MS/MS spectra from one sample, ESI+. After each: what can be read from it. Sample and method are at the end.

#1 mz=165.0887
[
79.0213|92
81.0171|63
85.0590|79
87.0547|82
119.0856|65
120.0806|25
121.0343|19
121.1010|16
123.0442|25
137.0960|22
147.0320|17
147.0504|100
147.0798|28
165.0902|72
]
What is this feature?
Fragments with one fitting formula: 120.0806 C8H10N+. Commonly read as 120.0806 (phenylalanine immonium), though other structures fit. No formula scored well. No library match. RT 284 s.

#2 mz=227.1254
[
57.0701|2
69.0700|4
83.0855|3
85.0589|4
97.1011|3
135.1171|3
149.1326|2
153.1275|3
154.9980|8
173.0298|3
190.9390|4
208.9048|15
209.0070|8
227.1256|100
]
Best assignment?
Tentative composition C10H20NaO4+. RT 285 s.

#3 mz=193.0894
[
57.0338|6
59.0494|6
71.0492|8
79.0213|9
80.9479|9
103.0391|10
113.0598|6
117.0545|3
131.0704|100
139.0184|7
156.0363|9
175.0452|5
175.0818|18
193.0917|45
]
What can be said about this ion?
Tentative composition C8H17O3S+. Confidence 0.87. RT 285 s.
Assigned peaks: 57.0338: C3H5O+; 59.0494: C3H7O+; 71.0492: C4H7O+; 79.0213: C2H7OS+; 103.0391: C4H7O3+; 113.0598: C6H9O2+; 131.0704: C6H11O3+; 193.0917: precursor

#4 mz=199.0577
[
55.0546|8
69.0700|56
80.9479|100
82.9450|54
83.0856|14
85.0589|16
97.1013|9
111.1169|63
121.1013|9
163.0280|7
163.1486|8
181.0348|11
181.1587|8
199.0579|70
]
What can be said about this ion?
Tentative composition C7H12NaO5+. Some main peaks are unassigned, so the spectrum may be mixed. RT 281 s.

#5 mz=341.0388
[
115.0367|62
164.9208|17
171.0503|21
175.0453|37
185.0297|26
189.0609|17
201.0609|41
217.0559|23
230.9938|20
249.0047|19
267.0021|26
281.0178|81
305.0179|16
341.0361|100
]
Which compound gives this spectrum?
Losses from the precursor: 2 H2O to 305.0179, C2H4O2 to 281.0178. No formula scored well. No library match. RT 283 s.

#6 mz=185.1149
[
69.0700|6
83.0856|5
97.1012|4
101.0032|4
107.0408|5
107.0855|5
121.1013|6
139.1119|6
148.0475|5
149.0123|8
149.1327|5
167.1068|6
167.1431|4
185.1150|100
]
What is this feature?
Ion formula C8H18NaO3+; adduct and structure open. RT 281 s.

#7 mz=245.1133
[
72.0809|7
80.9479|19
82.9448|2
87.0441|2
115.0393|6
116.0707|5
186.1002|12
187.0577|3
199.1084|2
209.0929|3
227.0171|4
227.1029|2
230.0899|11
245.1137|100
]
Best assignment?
Ion formula C10H17N2O5+; adduct and structure open. Confidence 0.99. RT 282 s.
Assigned peaks: 72.0809: C4H10N+; 87.0441: C4H7O2+; 115.0393: C5H7O3+; 116.0707: C5H10NO2+; 199.1084: C9H15N2O3+; 209.0929: C10H13N2O3+; 227.1029: C10H15N2O4+; 230.0899: C9H14N2O5+•; 245.1137: precursor

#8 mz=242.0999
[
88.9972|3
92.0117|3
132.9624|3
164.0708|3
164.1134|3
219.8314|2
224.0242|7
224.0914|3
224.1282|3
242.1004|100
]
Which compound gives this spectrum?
Ion formula C9H17NNaO5+; adduct and structure open. This ion alone may not settle the call. RT 280 s.

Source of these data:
Source given for the study: environmental samples
Run details: method: laboratory 24; extract: PPL solid-phase extraction; material: algae extract 45% in marine DOM
Project: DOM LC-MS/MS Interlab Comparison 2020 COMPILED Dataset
